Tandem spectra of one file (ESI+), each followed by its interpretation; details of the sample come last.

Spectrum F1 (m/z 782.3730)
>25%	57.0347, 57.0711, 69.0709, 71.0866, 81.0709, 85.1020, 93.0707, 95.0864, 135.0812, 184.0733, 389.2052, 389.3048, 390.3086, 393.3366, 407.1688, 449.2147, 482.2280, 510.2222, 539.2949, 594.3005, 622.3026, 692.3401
Fragments with one fitting formula: 135.0812 C9H11O+, 95.0864 C7H11+, 93.0707 C7H9+, 85.1020 C6H13+, 81.0709 C6H9+, 71.0866 C5H11+, 69.0709 C5H9+. Formula: undetermined. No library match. Retention time: 742 s.

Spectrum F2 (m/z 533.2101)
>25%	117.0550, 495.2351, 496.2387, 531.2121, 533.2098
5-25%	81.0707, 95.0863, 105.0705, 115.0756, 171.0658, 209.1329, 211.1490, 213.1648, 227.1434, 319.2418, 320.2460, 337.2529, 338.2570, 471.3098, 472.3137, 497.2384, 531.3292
Fragments with one fitting formula: 117.0550 C5H9O3+, 105.0705 C8H9+, 95.0863 C7H11+, 81.0707 C6H9+. Formula: undetermined. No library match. Retention time: 739 s.

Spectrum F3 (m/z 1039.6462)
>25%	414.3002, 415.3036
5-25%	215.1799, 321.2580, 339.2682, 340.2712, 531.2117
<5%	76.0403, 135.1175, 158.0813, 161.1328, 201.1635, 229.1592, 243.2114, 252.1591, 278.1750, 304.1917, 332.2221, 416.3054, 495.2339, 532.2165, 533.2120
C58H91N2O14+; most likely C29H45NO7 as [2M+H]+. No structure assigned. Another ion of the same compound would help confirm this. Estimated probability 0.79. Retention time: 740 s.
Assigned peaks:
  76.0403: C2H6NO2+
  158.0813: C7H12NO3+
  215.1799: C16H23+
  321.2580: C24H33+
  339.2682: C24H35O+
  414.3002: C26H40NO3+

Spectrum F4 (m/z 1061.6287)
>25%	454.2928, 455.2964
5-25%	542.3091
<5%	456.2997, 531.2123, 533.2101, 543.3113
C58H90N2NaO14+; most likely C29H45NO7 as [2M+Na]+. No structure assigned. Another ion of the same compound would help confirm this. Estimated probability 0.75. Retention time: 742 s.
Assigned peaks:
  454.2928: C26H41NNaO4+

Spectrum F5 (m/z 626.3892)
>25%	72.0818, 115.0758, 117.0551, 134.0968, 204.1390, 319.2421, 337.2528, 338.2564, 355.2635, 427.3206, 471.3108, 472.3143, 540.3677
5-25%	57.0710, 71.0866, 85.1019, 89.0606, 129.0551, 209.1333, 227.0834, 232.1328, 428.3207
Fragments with one fitting formula: 134.0968 C9H12N+, 117.0551 C5H9O3+, 115.0758 C6H11O2+, 89.0606 C4H9O2+, 85.1019 C6H13+, 72.0818 C4H10N+, 71.0866 C5H11+, 57.0710 C4H9+. Often a marker: 89.0606 (polyethylene glycol unit); isomers are possible. Formula: undetermined. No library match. Retention time: 743 s.

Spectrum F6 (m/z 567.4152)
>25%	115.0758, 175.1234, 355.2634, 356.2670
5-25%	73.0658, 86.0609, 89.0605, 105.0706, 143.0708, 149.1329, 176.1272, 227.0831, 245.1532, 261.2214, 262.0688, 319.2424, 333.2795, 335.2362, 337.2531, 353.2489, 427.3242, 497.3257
Tentative composition C35H55N2O4+. Estimated probability 0.54. Retention time: 743 s.
Assigned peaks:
  73.0658: C4H9O+
  86.0609: C4H8NO+
  105.0706: C8H9+
  115.0758: C6H11O2+
  149.1329: C11H17+
  175.1234: C11H15N2+
  227.0831: C13H11N2O2+
  245.1532: C16H21O2+
  261.2214: C18H29O+
  319.2424: C24H31+
  333.2795: C22H37O2+
  337.2531: C24H33O+
  353.2489: C24H33O2+
  355.2634: C24H35O2+
  427.3242: C28H43O3+

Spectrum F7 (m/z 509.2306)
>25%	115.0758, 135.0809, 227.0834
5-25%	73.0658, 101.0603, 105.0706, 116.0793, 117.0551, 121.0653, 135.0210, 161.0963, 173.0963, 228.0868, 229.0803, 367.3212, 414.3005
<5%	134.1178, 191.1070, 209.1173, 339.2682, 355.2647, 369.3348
Tentative composition C27H38ClO7+. Another ion of the same compound would help confirm this. Estimated probability 0.87. Retention time: 742 s.
Assigned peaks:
  73.0658: C4H9O+
  101.0603: C5H9O2+
  105.0706: C8H9+
  115.0758: C6H11O2+
  117.0551: C5H9O3+
  121.0653: C8H9O+
  135.0210: C5H8ClO2+
  135.0809: C9H11O+
  161.0963: C11H13O+
  173.0963: C12H13O+
  191.1070: C12H15O2+
  209.1173: C12H17O3+
  227.0834: C12H16ClO2+
  339.2682: C24H35O+
  355.2647: C24H35O2+

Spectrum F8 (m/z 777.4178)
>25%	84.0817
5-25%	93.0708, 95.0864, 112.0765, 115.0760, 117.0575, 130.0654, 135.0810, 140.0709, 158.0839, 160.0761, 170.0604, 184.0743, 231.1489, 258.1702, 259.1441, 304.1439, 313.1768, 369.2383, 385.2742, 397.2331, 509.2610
Fragments with one fitting formula: 135.0810 C9H11O+, 130.0654 C9H8N+, 115.0760 C6H11O2+, 112.0765 C6H10NO+, 95.0864 C7H11+, 93.0708 C7H9+, 84.0817 C5H10N+. Often a marker: 84.0817 (lysine or pipecolate immonium); isomers are possible. Formula: undetermined. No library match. Retention time: 742 s.

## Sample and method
Organism or sample type: Fusarium fujikuroi
MS platform: Q Exactive
Study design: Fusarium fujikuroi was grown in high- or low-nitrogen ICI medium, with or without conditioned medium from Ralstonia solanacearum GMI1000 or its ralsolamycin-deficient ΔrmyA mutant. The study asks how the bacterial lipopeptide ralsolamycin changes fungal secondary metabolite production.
Material: culture extract
Medium: high-nitrogen ICI medium (60 mM NH4NO3)
Treatment: unconditioned medium control
Study: Fusarium
